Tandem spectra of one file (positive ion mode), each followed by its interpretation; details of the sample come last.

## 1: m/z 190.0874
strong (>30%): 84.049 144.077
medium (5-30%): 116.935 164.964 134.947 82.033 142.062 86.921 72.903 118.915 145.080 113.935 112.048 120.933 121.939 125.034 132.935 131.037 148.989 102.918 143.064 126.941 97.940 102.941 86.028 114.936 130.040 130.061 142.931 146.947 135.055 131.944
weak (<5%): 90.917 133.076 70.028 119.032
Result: No confident formula. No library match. Elutes at 9.7 min.

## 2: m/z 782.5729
strong (>30%): 184.052 207.979
medium (5-30%): 782.572 [C44H81NO8P+ (precursor)] 146.958 599.500 [C39H67O4+ (C5H14NO4P lost)] 185.055 575.503 [C37H67O4+]
Result: Tentatively the lipid PC 36:4 (C44H80NO8P, [M+H]+). This ion alone may not settle the call. Confidence 0.60. Elutes at 9.2 min.

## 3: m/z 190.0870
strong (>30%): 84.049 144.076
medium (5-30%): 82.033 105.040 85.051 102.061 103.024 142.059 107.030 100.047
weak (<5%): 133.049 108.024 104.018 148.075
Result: Best ion formula, uncertain: C11H12NO2+. Some main peaks are unassigned, so the spectrum may be mixed. Elutes at 7.7 min.

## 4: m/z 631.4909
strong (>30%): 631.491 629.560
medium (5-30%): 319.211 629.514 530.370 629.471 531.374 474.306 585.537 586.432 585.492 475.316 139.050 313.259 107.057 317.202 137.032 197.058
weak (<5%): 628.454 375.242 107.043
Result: Mass differences fit C2H7N to 586.432. By mass alone: 139.050 C6H7N2O2+. No confident formula. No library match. Elutes at 7.9 min.

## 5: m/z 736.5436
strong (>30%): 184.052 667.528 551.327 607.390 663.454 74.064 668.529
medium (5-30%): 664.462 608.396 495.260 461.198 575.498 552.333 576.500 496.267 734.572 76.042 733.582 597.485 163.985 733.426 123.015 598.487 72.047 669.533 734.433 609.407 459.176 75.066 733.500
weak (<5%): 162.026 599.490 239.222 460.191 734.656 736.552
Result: Formula candidates: C46H75NO4P+ 0.09. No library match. Elutes at 8.5 min.

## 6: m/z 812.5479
strong (>30%): 599.503 [C39H67O4+] 600.507
medium (5-30%): 116.043 601.511 263.223 123.091
weak (<5%): 184.052
Result: Best ion formula, uncertain: C44H79NO10P+. Confidence 0.89. Elutes at 7.7 min.

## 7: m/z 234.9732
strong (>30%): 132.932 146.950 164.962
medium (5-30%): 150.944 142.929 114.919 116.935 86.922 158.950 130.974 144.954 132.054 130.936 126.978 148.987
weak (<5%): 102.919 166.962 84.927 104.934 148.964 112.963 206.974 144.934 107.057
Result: Reads as inorganic or metal-containing ion. Confidence 0.80. Elutes at 9.6 min.

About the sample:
Organism: Aspropaxillus giganteus
Instrument: impact HD
Setting: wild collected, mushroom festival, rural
Extract: methanol
Material: mushroom fruiting body tissue
Project: Mount Pisgah Mushrooms 2019 Samples
Tags: Mushrooms, Mount Pisgah
MassIVE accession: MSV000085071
